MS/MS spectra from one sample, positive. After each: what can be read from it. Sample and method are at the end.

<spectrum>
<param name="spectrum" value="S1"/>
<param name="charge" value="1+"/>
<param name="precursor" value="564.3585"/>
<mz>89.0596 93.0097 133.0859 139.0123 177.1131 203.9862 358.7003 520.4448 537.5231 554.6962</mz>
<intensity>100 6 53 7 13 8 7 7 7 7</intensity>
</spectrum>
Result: No formula scored well. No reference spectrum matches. Retention time: 2.0 min.

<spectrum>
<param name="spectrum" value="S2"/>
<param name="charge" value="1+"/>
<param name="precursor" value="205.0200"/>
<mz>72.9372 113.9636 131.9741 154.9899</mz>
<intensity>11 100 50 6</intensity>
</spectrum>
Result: Reads as inorganic or metal-containing ion. Estimated probability 0.80. Retention time: 2.2 min.

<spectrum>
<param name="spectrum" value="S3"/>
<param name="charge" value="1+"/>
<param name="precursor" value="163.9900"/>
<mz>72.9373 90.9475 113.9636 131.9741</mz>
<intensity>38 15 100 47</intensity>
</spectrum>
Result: Reads as inorganic or metal-containing ion. Estimated probability 0.80. Retention time: 2.2 min.

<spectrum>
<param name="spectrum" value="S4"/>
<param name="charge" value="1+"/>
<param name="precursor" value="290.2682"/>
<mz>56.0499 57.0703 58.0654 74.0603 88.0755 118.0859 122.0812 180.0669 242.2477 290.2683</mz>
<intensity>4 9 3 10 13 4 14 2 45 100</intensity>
<assignment>"C3H6N+" "C4H9+" "C3H8N+" "C3H8NO+" "C4H10NO+" "C5H12NO2+ (loss of C11H24O)" "C4H12NO3+ (loss of C12H24)" "" "C15H32NO+ (loss of CH4O2)" "C16H36NO3+ precursor"</assignment>
</spectrum>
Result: Tentatively N,N-bis(2-hydroxyethyl)dodecan-1-amine oxide, CCCCCCCCCCCC[N+]([O-])(CCO)CCO or a related isomer (C16H35NO3, [M+H]+). Class: Organonitrogen compounds. Estimated probability 0.51. Retention time: 2.3 min.
Structure candidates for C16H35NO3 [M+H]+, most likely first: N,N-bis(2-hydroxyethyl)dodecan-1-amine oxide, CCCCCCCCCCCC[N+]([O-])(CCO)CCO 0.30; not listed 0.70

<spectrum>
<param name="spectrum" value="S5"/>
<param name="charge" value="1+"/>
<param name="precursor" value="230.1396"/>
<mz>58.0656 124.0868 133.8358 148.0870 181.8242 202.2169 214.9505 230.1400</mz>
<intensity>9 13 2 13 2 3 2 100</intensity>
<assignment>"C3H8N+ (loss of C9H8N4)" "C6H10N3+ (loss of C6H6N2)" "" "C8H10N3+ (loss of C4H6N2)" "" "" "" "C12H16N5+ precursor"</assignment>
</spectrum>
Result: Best ion formula, uncertain: C12H16N5+. Estimated probability 0.56. Retention time: 2.4 min.

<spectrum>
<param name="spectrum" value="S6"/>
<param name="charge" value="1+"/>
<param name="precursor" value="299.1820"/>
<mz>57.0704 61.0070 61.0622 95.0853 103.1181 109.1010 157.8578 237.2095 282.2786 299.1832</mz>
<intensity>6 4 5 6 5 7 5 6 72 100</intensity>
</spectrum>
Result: No formula scored well. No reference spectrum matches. Retention time: 2.5 min.

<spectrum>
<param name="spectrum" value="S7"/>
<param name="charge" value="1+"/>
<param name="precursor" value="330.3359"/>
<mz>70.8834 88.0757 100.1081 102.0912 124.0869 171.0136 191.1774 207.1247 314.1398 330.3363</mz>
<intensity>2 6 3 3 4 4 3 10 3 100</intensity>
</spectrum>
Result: Best ion formula, uncertain: C20H44NO2+. Retention time: 2.6 min.

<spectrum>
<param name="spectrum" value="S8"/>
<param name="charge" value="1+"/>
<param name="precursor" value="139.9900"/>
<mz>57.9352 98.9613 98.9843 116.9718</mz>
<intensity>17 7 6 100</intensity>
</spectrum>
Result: Reads as inorganic or metal-containing ion. Estimated probability 0.80. Retention time: 3.2 min.

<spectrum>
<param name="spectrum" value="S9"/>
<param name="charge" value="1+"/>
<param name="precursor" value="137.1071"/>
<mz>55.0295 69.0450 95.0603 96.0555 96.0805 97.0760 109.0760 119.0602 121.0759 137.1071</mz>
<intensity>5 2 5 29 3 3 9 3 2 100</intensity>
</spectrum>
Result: Ion C8H13N2+, likely [M+H]+ of C8H12N2; structure open. Retention time: 5.8 min.

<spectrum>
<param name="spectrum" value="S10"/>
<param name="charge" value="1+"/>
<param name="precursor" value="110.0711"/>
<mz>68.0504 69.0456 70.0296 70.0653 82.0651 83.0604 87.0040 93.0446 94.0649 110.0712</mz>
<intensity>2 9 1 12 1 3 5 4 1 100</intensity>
<assignment>"C4H6N+ (loss of CH2N2)" "C3H5N2+ (loss of C2H3N)" "" "C4H8N+ (loss of CN2)" "" "C4H7N2+ (loss of HCN)" "" "C5H5N2+ (loss of NH3)" "" "C5H8N3+ precursor"</assignment>
</spectrum>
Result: Best ion formula, uncertain: C5H8N3+. The call may need more than this one scan. Estimated probability 0.82. Retention time: 5.8 min.

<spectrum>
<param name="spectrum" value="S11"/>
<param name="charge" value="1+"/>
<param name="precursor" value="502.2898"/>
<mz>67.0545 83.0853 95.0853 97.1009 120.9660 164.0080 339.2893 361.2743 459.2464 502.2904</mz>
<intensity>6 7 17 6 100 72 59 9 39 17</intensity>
<assignment>"C5H7+" "C6H11+" "C7H11+" "C7H13+" "" "C2H8NNaO4P+" "C21H39O3+ (loss of C2H7NNaO4P)" "" "C21H41NaO7P+ (loss of C2H5N)" "C23H46NNaO7P+ precursor"</assignment>
</spectrum>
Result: Composition C23H46NNaO7P+; not identified further. Class: Glycerophospholipids. Estimated probability 1.00. Retention time: 5.8 min.

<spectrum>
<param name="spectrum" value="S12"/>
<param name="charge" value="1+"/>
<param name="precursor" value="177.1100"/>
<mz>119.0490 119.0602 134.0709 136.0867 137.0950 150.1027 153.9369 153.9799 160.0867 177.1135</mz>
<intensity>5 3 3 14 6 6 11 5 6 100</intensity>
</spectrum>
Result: No formula scored well. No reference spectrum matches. Retention time: 5.9 min.

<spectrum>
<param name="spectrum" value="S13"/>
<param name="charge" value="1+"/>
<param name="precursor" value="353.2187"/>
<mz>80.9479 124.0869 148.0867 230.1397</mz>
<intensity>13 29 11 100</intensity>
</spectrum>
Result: No formula scored well. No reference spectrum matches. Retention time: 5.9 min.

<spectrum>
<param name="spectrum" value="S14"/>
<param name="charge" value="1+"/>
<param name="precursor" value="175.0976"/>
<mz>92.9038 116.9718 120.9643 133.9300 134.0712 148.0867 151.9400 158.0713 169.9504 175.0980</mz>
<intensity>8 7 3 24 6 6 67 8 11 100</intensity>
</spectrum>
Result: Composition C9H11N4+; not identified further. This scan alone may not settle the call. Retention time: 5.9 min.

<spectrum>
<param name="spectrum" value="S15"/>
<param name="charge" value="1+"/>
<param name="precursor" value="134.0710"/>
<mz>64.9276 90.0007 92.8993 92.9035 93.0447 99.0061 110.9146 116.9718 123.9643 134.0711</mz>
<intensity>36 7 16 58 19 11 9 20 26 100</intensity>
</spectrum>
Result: Reads as inorganic or metal-containing ion. Estimated probability 0.80. Retention time: 5.9 min.

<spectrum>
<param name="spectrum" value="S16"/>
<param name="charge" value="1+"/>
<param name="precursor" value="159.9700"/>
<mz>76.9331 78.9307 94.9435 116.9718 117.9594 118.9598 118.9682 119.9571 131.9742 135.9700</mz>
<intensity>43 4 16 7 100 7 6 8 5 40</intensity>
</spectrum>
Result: Reads as inorganic or metal-containing ion. Estimated probability 0.80. Retention time: 6.0 min.

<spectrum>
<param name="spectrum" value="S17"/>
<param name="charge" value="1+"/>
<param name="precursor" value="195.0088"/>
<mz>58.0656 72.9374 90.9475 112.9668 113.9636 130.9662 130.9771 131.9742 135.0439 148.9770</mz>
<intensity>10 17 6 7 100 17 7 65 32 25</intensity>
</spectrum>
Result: Reads as inorganic or metal-containing ion. Estimated probability 0.80. Retention time: 6.1 min.

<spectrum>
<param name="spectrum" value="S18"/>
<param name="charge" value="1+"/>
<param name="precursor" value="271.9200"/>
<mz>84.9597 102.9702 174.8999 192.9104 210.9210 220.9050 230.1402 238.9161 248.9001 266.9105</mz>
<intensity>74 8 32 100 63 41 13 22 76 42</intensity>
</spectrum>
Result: Reads as inorganic or metal-containing ion. Estimated probability 0.80. Retention time: 6.3 min.

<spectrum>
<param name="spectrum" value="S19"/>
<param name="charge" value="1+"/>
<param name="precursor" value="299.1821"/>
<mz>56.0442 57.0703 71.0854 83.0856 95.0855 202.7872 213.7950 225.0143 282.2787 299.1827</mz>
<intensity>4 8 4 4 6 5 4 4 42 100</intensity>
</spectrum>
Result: No formula scored well. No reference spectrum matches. Retention time: 10.5 min.

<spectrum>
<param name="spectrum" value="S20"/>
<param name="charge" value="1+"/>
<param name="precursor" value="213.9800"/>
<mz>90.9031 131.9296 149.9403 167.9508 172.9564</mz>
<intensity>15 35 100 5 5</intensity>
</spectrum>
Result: Reads as inorganic or metal-containing ion. Estimated probability 0.80. Retention time: 10.6 min.

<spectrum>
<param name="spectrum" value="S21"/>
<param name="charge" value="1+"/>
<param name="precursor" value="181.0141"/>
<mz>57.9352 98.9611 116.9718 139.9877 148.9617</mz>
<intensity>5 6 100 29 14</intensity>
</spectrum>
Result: Reads as inorganic or metal-containing ion. Estimated probability 0.80. Retention time: 13.4 min.

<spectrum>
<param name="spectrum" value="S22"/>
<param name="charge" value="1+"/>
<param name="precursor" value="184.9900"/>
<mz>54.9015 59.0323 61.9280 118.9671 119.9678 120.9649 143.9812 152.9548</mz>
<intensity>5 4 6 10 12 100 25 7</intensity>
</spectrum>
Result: Reads as inorganic or metal-containing ion. Estimated probability 0.80. Retention time: 13.7 min.

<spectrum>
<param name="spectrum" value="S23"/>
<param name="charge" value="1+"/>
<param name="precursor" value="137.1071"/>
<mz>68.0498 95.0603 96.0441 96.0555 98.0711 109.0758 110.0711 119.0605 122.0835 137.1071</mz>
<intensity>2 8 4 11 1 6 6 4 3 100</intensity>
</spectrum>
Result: Composition C8H13N2+; not identified further. Retention time: 13.8 min.

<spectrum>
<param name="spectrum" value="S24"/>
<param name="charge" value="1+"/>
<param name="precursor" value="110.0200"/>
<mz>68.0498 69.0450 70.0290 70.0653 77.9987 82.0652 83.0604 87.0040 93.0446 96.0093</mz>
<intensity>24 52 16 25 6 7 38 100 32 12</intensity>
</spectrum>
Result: No formula scored well. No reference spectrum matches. Retention time: 13.8 min.

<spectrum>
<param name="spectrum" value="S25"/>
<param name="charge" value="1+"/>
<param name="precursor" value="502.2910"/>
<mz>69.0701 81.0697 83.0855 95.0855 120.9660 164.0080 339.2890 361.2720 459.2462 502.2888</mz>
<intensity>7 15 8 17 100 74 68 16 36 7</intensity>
<assignment>"C5H9+" "C6H9+" "C6H11+" "C7H11+" "" "C2H8NNaO4P+" "C21H39O3+ (loss of C2H7NNaO4P)" "C21H38NaO3+ (loss of C2H8NO4P)" "C21H41NaO7P+ (loss of C2H5N)" "C23H46NNaO7P+ precursor"</assignment>
</spectrum>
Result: Composition C23H46NNaO7P+; not identified further. Class: Glycerophospholipids. Estimated probability 1.00. Retention time: 13.8 min.

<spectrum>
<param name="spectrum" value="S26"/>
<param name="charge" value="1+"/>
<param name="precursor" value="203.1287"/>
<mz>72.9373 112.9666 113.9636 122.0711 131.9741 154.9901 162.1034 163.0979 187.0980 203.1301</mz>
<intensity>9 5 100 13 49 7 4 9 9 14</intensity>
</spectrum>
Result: Best ion formula, uncertain: C11H15N4+. This ion alone may not settle the call. Some main peaks are unassigned, so the spectrum may be mixed. Retention time: 13.9 min.

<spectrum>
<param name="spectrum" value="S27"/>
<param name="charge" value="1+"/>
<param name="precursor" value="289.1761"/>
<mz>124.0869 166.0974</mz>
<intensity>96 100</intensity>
<assignment>"C6H10N3+ (loss of C8H11N3O)" "C8H12N3O+ (loss of C6H9N3)"</assignment>
</spectrum>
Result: Ion C14H21N6O+, likely [M+H]+ of C14H20N6O; structure open. Estimated probability 0.88. Retention time: 13.9 min.

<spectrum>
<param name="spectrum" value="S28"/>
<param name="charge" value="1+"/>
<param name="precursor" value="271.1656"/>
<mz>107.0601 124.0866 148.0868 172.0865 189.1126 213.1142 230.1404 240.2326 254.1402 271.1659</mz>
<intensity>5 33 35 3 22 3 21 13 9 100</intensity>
<assignment>"C6H7N2+ (loss of C8H12N4)" "C6H10N3+ (loss of C8H9N3)" "C8H10N3+ (loss of C6H9N3)" "C10H10N3+ (loss of C4H9N3)" "C10H13N4+ (loss of C4H6N2)" "C12H13N4+ (loss of C2H6N2)" "C12H16N5+ (loss of C2H3N)" "" "C14H16N5+ (loss of NH3)" "C14H19N6+ precursor"</assignment>
</spectrum>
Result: Best ion formula, uncertain: C14H19N6+. Estimated probability 0.58. Retention time: 13.9 min.

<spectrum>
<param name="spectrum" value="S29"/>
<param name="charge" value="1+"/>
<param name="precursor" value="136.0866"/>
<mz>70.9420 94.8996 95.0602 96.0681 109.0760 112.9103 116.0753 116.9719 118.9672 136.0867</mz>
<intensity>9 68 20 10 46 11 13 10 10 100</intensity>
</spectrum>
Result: Best ion formula, uncertain: C7H10N3+. Retention time: 13.9 min.

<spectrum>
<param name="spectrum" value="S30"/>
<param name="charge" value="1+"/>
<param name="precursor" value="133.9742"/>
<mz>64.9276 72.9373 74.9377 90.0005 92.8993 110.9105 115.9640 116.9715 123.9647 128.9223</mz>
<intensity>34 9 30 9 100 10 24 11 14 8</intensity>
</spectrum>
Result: Reads as inorganic or metal-containing ion. Estimated probability 0.80. Retention time: 14.1 min.

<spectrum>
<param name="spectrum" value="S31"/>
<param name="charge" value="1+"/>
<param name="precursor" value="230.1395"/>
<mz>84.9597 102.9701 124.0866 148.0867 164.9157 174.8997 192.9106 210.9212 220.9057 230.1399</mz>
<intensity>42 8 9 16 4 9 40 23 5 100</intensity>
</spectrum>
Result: Best ion formula, uncertain: C12H16N5+. Retention time: 14.3 min.

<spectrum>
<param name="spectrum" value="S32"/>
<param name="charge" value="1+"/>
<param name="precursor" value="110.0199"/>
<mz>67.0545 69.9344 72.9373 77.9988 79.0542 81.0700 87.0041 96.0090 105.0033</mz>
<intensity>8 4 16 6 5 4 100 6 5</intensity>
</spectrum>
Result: Likely magnesium adduct ion: MgC2H4N3O+. This scan alone may not settle the call. Estimated probability 0.90. Retention time: 15.9 min.

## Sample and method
MS platform: Q Exactive
Method: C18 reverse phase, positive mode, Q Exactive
Run type: blank
Title: ONR Primary - Stool
Accession: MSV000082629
